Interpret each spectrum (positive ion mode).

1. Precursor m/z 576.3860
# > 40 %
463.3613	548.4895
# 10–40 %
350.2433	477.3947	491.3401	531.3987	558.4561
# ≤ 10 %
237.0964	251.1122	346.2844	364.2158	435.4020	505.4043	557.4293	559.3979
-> Ion formula probably C29H50N7O5+. A better scan would help confirm this. RT 4.4 min.

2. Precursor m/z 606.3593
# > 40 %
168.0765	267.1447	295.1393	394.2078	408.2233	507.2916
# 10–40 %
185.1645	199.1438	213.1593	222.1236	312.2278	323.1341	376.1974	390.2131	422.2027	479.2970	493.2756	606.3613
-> Unknown. RT 3.9 min.

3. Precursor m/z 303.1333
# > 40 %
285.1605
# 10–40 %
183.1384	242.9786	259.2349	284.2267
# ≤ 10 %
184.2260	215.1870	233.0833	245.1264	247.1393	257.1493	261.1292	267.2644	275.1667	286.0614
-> Ion formula probably C16H19N2O4+. A better scan would help confirm this. Much of the strong signal is not assigned to this ion. RT 3.7 min.

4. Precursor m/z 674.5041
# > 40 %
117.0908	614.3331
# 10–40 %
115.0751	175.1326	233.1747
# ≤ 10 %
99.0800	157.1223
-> [M+NH4]+ of C33H68O12; best candidate, uncertain: PPG (11), CC(O)COC(C)COC(C)COC(C)COC(C)COC(C)COC(C)COC(C)COC(C)COC(C)COC(C)CO. Likely class: Organooxygen compounds. RT 4.3 min.
Possible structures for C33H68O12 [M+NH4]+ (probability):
PPG (11), CC(O)COC(C)COC(C)COC(C)COC(C)COC(C)COC(C)COC(C)COC(C)COC(C)COC(C)CO 69%
none of these 31%
Peak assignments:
99.0800 C6H11O+
115.0751 C6H11O2+
117.0908 C6H13O2+
157.1223 C9H17O2+
175.1326 C9H19O3+
233.1747 C12H25O4+

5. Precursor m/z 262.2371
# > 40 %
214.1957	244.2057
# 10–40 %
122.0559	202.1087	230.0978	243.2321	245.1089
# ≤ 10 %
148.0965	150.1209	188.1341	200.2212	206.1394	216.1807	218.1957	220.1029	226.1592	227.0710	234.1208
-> The ion is C14H32NO3+. A better scan would help confirm this. Much of the strong signal is not assigned to this ion. RT 4.0 min.

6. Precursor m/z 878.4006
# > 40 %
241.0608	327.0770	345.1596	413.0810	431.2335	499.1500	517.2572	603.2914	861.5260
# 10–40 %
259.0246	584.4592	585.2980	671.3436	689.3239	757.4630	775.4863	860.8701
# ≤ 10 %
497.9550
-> Ion formula probably C40H64NO20+. This ion alone may not settle the call. RT 4.2 min.

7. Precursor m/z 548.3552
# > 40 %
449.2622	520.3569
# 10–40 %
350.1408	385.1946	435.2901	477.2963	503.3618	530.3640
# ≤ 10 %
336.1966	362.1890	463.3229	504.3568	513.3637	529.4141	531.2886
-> Ion C27H46N7O5+, likely [M+H]+ of C27H45N7O5; structure open. A better scan would help confirm this. RT 3.7 min.
Peak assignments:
336.1966 C11H26N7O5+
449.2622 C22H35N5O5+•
477.2963 C27H37N6O2+ (H9NO3 lost)
520.3569 C26H46N7O4+ (CO lost)

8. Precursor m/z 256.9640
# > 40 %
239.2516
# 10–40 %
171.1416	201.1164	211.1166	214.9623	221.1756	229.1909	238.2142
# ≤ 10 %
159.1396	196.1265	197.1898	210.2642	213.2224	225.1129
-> Likely inorganic or metal-containing ion. A better scan would help confirm this. RT 3.4 min.

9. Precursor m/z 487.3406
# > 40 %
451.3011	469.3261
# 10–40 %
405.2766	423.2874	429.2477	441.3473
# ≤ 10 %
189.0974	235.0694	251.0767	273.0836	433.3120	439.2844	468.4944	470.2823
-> The ion is C30H47O5+. RT 4.0 min.

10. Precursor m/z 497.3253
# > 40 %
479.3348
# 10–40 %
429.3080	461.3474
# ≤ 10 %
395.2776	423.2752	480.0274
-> The ion is C31H45O5+. A better scan would help confirm this. Much of the strong signal is not assigned to this ion. RT 4.1 min.

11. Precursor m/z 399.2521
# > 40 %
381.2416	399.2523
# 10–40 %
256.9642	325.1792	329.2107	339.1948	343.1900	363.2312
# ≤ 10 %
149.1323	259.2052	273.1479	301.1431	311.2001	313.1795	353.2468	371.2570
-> Ion C25H35O4+, likely [M+H]+ of C25H34O4; structure open. RT 3.5 min.
Possible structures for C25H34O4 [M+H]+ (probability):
C=C(C)C1CC23C(=O)C(C(=O)C(C)C)=C(O)C(CC=C(C)C)(CC2C1(C)C)C3=O 14%
CC(C)=CCC1(CC=C(C)C)C(=O)C(C(=O)C(C)C)=C(O)C2=C1OC(C)(C)C=C2 5%
none of these 81%
Peak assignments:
149.1323 C11H17+
259.2052 C18H27O+
273.1479 C17H21O3+
301.1431 C18H21O4+ (C7H14 lost)
311.2001 C21H27O2+ (C4H8O2 lost)
313.1795 C20H25O3+ (C5H10O lost)
325.1792 C21H25O3+ (C4H10O lost)
329.2107 C21H29O3+ (C4H6O lost)
339.1948 C22H27O3+ (C3H8O lost)
343.1900 C21H27O4+ (C4H8 lost)
353.2468 C24H33O2+ (CH2O2 lost)
363.2312 C25H31O2+ (2 H2O lost)
371.2570 C24H35O3+ (CO lost)
381.2416 C25H33O3+ (H2O lost)
399.2523 precursor

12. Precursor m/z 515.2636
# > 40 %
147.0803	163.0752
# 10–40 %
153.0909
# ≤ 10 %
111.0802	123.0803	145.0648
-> Candidate ion formulas, none certain: C29H39O8+, score 0.65. Assuming C29H39O8+: peaks explained: 163.0752 C10H11O2+, 153.0909 C9H13O2+, 147.0803 C10H11O+, 145.0648 C10H9O+, 123.0803 C8H11O+, 111.0802 C7H11O+. RT 4.1 min.

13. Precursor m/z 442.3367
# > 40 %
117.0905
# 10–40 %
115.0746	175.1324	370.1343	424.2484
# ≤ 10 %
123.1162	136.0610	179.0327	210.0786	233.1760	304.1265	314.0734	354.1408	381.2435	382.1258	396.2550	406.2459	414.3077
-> Likely PPG (7), CC(O)COC(C)COC(C)COC(C)COC(C)COC(C)COC(C)CO (C21H44O8, [M+NH4]+). Likely class: Organooxygen compounds. RT 3.3 min.
Possible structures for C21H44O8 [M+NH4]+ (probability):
PPG (7), CC(O)COC(C)COC(C)COC(C)COC(C)COC(C)COC(C)CO 73%
none of these 27%
Peak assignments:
115.0746 C6H11O2+
117.0905 C6H13O2+
123.1162 C9H15+
175.1324 C9H19O3+

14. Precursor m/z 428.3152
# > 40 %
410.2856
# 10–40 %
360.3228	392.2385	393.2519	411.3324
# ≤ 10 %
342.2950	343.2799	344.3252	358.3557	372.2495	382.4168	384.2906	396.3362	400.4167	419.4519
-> Ion formula probably C27H42NO3+. A better scan would help confirm this. RT 4.4 min.

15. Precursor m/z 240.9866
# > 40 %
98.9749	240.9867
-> Likely inorganic or metal-containing ion. RT 3.2 min.

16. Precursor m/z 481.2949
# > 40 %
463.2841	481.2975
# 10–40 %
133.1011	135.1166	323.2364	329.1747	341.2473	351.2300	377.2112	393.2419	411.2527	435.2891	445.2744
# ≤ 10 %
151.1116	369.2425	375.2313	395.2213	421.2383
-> Candidate ion formulas, none certain: C30H41O5+, score 0.89. Assuming C30H41O5+: peaks explained: 463.2841 C30H39O4+, 445.2744 C30H37O3+, 435.2891 C29H39O3+, 421.2383 C27H33O4+, 411.2527 C26H35O4+, 395.2213 C25H31O4+, 393.2419 C26H33O3+, 377.2112 C25H29O3+, 375.2313 C26H31O2+, 369.2425 C24H33O3+, 351.2300 C24H31O2+, 341.2473 C23H33O2+, 329.1747 C20H25O4+, 323.2364 C23H31O+, 151.1116 C10H15O+, 135.1166 C10H15+, 133.1011 C10H13+. Precursor loses H2O to 463.2841, 2 H2O to 445.2744, CH2O2 to 435.2891. RT 3.2 min.

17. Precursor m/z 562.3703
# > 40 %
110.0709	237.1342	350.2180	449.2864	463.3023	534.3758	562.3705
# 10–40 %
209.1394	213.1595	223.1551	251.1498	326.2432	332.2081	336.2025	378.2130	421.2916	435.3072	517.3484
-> Ion C28H48N7O5+, likely [M+H]+ of C28H47N7O5; structure open. Likely class: Carboxylic acids and derivatives. RT 3.9 min.
Peak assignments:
110.0709 C5H8N3+
209.1394 C10H17N4O+
213.1595 C11H21N2O2+
223.1551 C11H19N4O+
237.1342 C11H17N4O2+
251.1498 C12H19N4O2+
326.2432 C17H32N3O3+
332.2081 C17H26N5O2+
336.2025 C16H26N5O3+
350.2180 C17H28N5O3+
378.2130 C18H28N5O4+
421.2916 C21H37N6O3+
435.3072 C22H39N6O3+
449.2864 C22H37N6O4+
463.3023 C23H39N6O4+ (C5H9NO lost)
517.3484 C27H45N6O4+ (CH3NO lost)
534.3758 C27H48N7O4+ (CO lost)
562.3705 precursor

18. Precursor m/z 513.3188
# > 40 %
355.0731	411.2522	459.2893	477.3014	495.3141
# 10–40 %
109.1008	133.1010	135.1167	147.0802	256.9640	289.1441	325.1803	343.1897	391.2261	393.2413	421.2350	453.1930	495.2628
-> Ion C31H45O6+, likely [M+H]+ of C31H44O6; structure open. RT 3.5 min.
Peak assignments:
109.1008 C8H13+
133.1010 C10H13+
135.1167 C10H15+
147.0802 C10H11O+
325.1803 C21H25O3+
343.1897 C21H27O4+
393.2413 C26H33O3+
411.2522 C26H35O4+
459.2893 C31H39O3+ (3 H2O lost)

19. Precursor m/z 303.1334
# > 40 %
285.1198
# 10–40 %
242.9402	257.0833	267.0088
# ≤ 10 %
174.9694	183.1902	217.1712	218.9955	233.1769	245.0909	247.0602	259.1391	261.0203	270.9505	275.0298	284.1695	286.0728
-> Ion formula probably C16H19N2O4+. A better scan would help confirm this. RT 3.3 min.

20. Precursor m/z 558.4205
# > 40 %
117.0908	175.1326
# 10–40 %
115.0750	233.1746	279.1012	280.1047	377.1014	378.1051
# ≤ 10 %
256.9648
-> Likely PPG (9), CC(O)COC(C)COC(C)COC(C)COC(C)COC(C)COC(C)COC(C)COC(C)CO (C27H56O10, [M+NH4]+). RT 3.7 min.
Possible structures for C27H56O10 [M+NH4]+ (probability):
PPG (9), CC(O)COC(C)COC(C)COC(C)COC(C)COC(C)COC(C)COC(C)COC(C)CO 76%
none of these 24%
Peak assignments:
115.0750 C6H11O2+
117.0908 C6H13O2+
175.1326 C9H19O3+
233.1746 C12H25O4+

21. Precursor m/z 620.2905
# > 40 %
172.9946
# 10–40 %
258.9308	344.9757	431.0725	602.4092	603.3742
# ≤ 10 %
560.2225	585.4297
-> Ion formula probably C28H46NO14+. A better scan would help confirm this. Much of the strong signal is not assigned to this ion. RT 3.1 min.

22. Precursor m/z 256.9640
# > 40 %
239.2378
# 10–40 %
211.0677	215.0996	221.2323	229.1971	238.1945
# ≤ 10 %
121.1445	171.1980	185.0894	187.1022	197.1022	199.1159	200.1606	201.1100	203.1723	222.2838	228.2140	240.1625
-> Likely inorganic or metal-containing ion. A better scan would help confirm this. RT 3.9 min.

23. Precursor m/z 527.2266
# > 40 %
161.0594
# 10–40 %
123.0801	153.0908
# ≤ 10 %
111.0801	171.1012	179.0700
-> Candidate ion formulas, none certain: C29H35O9+, score 0.86. Assuming C29H35O9+: fragments: 179.0700 C10H11O3+, 171.1012 C9H15O3+, 161.0594 C10H9O2+, 153.0908 C9H13O2+, 123.0801 C8H11O+, 111.0801 C7H11O+. RT 3.5 min.

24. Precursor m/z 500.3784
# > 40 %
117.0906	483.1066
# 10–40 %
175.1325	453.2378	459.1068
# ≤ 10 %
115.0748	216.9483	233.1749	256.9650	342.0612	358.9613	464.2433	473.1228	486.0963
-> The ion is C24H54NO9+. A better scan would help confirm this. Much of the strong signal is not assigned to this ion. RT 3.4 min.

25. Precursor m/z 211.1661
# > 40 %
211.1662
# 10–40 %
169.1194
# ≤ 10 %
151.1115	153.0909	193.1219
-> Ion formula probably C9H19N6+. RT 3.5 min.
Peak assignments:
169.1194 C6H13N6+ (C3H6 lost)
211.1662 precursor

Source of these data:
Source given for the study: soil microbial community
Mass spectrometer: LTQ Orbitrap Velos Pro
Method: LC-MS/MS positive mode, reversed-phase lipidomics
Material: arid grassland soil
Treatment: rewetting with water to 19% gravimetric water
Time: 20 min after wet-up
Title: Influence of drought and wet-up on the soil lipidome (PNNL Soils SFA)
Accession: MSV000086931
